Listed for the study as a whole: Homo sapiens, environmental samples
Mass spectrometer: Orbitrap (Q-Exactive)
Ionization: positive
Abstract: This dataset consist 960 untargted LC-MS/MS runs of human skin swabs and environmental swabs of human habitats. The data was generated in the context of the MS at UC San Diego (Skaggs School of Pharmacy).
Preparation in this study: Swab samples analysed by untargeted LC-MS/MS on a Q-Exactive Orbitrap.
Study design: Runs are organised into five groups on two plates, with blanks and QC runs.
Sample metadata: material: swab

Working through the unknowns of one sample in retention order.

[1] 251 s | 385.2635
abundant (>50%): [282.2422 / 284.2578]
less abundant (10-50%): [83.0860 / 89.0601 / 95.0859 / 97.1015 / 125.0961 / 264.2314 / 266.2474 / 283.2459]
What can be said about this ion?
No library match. Tentative formulas, best first: C19H37N4O2S+ 0.13. Fragments with one fitting formula: 97.1015 C7H13+, 95.0859 C7H11+, 89.0601 C4H9O2+, 83.0860 C6H11+.

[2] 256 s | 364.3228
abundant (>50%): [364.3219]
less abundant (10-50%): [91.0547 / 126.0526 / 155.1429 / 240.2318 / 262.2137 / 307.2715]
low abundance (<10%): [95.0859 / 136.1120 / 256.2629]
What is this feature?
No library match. No formula scored well. Fragments with one fitting formula: 136.1120 C9H14N+, 95.0859 C7H11+, 91.0547 C7H7+.

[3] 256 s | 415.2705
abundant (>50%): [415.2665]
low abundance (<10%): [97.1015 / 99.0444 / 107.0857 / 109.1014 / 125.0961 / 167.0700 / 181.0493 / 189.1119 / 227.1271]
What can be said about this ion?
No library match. Tentative formulas, best first: C22H39O7+ 0.29. Fragments with one fitting formula: 109.1014 C8H13+, 107.0857 C8H11+, 99.0444 C5H7O2+, 97.1015 C7H13+.

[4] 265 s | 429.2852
abundant (>50%): [429.2822 [precursor]]
less abundant (10-50%): [119.0856 [C9H11+] / 125.0961 [C8H13O+] / 133.0648 [C9H9O+]]
low abundance (<10%): [81.0704 [C6H9+] / 93.0703 [C7H9+] / 95.0859 [C7H11+] / 99.0444 [C5H7O2+] / 107.0858 [C8H11+] / 189.1123 [C9H17O4+]]
Best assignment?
Best ion formula, uncertain: C23H41O7+. Another ion of the same compound would help confirm this. Confidence 0.68.

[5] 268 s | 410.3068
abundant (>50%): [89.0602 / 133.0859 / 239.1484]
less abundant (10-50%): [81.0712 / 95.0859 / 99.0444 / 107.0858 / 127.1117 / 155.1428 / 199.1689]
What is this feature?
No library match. No formula scored well. Fragments with one fitting formula: 107.0858 C8H11+, 99.0444 C5H7O2+, 95.0859 C7H11+, 89.0602 C4H9O2+.

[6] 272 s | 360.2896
abundant (>50%): [225.1846 [C14H25O2+ (C9H13N lost)] / 226.2162 [C14H28NO+ (C9H10O lost)]]
less abundant (10-50%): [91.0546 [C7H7+] / 226.1884 / 360.2897 [precursor]]
low abundance (<10%): [81.0704 [C6H9+] / 95.0859 [C7H11+] / 109.1014 [C8H13+] / 227.2194 / 279.1949]
Annotation?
Best ion formula, uncertain: C23H38NO2+. Confidence 0.83.

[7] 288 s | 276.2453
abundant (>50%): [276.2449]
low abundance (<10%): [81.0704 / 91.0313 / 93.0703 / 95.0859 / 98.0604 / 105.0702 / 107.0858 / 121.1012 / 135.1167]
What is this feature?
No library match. No formula scored well. Fragments with one fitting formula: 135.1167 C10H15+, 121.1012 C9H13+, 107.0858 C8H11+, 105.0702 C8H9+, 95.0859 C7H11+, 93.0703 C7H9+, 81.0704 C6H9+.

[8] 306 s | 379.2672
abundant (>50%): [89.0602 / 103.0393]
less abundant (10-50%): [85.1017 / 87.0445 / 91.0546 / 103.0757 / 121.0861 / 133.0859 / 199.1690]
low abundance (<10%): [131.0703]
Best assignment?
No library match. Tentative formulas, best first: C19H39O7+ 0.34. Fragments with one fitting formula: 121.0861 C5H13O3+, 103.0757 C5H11O2+, 103.0393 C4H7O3+, 91.0546 C7H7+, 89.0602 C4H9O2+, 87.0445 C4H7O2+, 85.1017 C6H13+.

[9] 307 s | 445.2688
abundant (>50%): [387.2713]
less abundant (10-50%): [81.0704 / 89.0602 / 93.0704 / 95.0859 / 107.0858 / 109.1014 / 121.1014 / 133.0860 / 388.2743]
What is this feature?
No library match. Tentative formulas, best first: C21H43NaO6P+ 0.18. Fragments with one fitting formula: 121.1014 C9H13+, 109.1014 C8H13+, 107.0858 C8H11+, 95.0859 C7H11+, 93.0704 C7H9+, 89.0602 C4H9O2+, 81.0704 C6H9+.

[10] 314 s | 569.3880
abundant (>50%): [89.0602 [C4H9O2+] / 103.0393 [C4H7O3+]]
less abundant (10-50%): [85.1017 [C6H13+] / 87.0445 [C4H7O2+] / 103.0756 [C5H11O2+] / 133.0859 / 177.1120 [C8H17O4+]]
low abundance (<10%): [109.1014 [C8H13+] / 131.0702 [C6H11O3+] / 227.1274 [C12H19O4+]]
What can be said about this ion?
Best ion formula, uncertain: C28H57O11+. Confidence 0.60.
Chance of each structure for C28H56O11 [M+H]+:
  CCCCCCCCCCOCCOCCOCCOCCOCCOCCOCCOCCOCC(=O)O: 0.10
  none of these: 0.90

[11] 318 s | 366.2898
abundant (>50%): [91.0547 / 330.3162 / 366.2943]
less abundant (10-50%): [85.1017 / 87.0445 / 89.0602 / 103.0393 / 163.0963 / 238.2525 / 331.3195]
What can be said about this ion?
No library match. No formula scored well. Fragments with one fitting formula: 103.0393 C4H7O3+, 91.0547 C7H7+, 89.0602 C4H9O2+, 87.0445 C4H7O2+, 85.1017 C6H13+.

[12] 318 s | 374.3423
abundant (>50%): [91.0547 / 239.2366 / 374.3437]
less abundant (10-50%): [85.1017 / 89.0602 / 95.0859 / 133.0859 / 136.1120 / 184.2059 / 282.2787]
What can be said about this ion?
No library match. No formula scored well. Fragments with one fitting formula: 136.1120 C9H14N+, 95.0859 C7H11+, 91.0547 C7H7+, 89.0602 C4H9O2+, 85.1017 C6H13+.

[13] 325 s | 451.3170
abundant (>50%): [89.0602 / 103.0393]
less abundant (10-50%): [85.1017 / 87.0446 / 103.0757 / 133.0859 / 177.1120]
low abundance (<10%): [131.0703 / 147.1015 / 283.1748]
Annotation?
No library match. Tentative formulas, best first: C25H43N2O5+ 0.38; C23H48O6P+ 0.37. Fragments with one fitting formula: 103.0757 C5H11O2+, 103.0393 C4H7O3+, 89.0602 C4H9O2+, 87.0446 C4H7O2+, 85.1017 C6H13+.

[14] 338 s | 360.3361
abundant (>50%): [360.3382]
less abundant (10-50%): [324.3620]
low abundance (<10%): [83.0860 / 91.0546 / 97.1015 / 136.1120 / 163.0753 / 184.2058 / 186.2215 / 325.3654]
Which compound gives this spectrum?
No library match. No formula scored well. Fragments with one fitting formula: 136.1120 C9H14N+, 97.1015 C7H13+, 91.0546 C7H7+, 83.0860 C6H11+.

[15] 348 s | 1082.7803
abundant (>50%): [89.0602 [C4H9O2+] / 133.0859]
less abundant (10-50%): [85.1017 [C6H13+] / 87.0445 [C4H7O2+] / 117.0912 [C6H13O2+] / 177.1120 [C8H17O4+]]
low abundance (<10%): [83.0860 / 90.0634 / 97.1016 [C7H13+] / 131.0703 [C6H11O3+]]
Best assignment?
Likely formula C53H108O20 ([M+NH4]+, ion C53H112NO20+). Confidence 0.71.
Chance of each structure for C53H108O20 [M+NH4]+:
  CCCCCCCCCCCCCCCOCCOCCOCCOCCOCCOCCOCCOCCOCCOCCOCCOCCOCCOCCOCCOCCOCCOCCOCCO: 0.23
  CCCCCCCCCCCCCOCC(C)OCC(C)OCCOCCOCCOCCOCCOCCOCCOCCOCCOCCOCCOCCOCCOCCOCCOCCOCCO (in silico): 0.03
  CCCCCCCCCCCCOCCOCCOCCOCCOCCOCCOCCOCCOCCOCCOCCOCCOCCOCCOCCOCCOCCOCCOCCOC(C)C (in silico): 0.03
  none of these: 0.71

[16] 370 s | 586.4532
abundant (>50%): [89.0602 [C4H9O2+] / 133.0859]
less abundant (10-50%): [85.1017 [C6H13+] / 87.0446 [C4H7O2+] / 177.1122 [C8H17O4+] / 227.1275 [C12H19O4+] / 383.3150]
low abundance (<10%): [97.1016 [C7H13+] / 117.0911 [C6H13O2+] / 483.3676 [C28H51O6+ (CH13NO4 lost)]]
Identity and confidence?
Tentatively CCCCCCCCCCCOCCOCCOCCOCCOCCOCCOCCOCCOCCO or a related isomer (C29H60O10, [M+NH4]+). Confidence 0.58.
Chance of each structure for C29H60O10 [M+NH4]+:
  CCCCCCCCCCCOCCOCCOCCOCCOCCOCCOCCOCCOCCO: 0.58
  none of these: 0.42

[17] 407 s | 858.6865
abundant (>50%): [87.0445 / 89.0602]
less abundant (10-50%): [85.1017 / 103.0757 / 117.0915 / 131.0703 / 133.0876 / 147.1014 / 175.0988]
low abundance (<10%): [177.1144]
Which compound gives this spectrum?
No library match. No formula scored well. Fragments with one fitting formula: 117.0915 C6H13O2+, 103.0757 C5H11O2+, 89.0602 C4H9O2+, 87.0445 C4H7O2+, 85.1017 C6H13+.

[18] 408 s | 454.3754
abundant (>50%): [89.0602 [C4H9O2+] / 133.0859]
less abundant (10-50%): [85.1017 [C6H13+] / 177.1118 [C8H17O4+] / 283.1744 [C12H27O7+ (C11H25N lost)] / 437.3497 [C23H49O7+ (NH3 lost)]]
low abundance (<10%): [87.0453 / 97.1025 / 243.2349 / 336.8087]
Which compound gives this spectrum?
Tentatively CCCCCCCCCCCOCCOCCOCCOCCOCCOCCO or a related isomer (C23H48O7, [M+NH4]+). Confidence 0.66.
Chance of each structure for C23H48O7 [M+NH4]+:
  CCCCCCCCCCCOCCOCCOCCOCCOCCOCCO: 0.66
  none of these: 0.34

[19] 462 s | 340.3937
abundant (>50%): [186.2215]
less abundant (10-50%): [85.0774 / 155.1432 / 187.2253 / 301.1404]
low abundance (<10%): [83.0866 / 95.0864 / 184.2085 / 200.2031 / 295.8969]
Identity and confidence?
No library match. Tentative formulas, best first: C23H50N+ 0.34.

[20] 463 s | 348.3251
abundant (>50%): [348.3264 [precursor]]
less abundant (10-50%): [91.0547 [C7H7+] / 256.2634 [C16H34NO+ (C7H8 lost)]]
low abundance (<10%): [83.0868 / 89.0608 / 92.0587 / 136.1139 / 211.2081 / 240.2695 [C16H34N+ (C7H8O lost)] / 304.2659]
Best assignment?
Best ion formula, uncertain: C23H42NO+. This spectrum alone may not be enough to confirm it. Confidence 0.55.
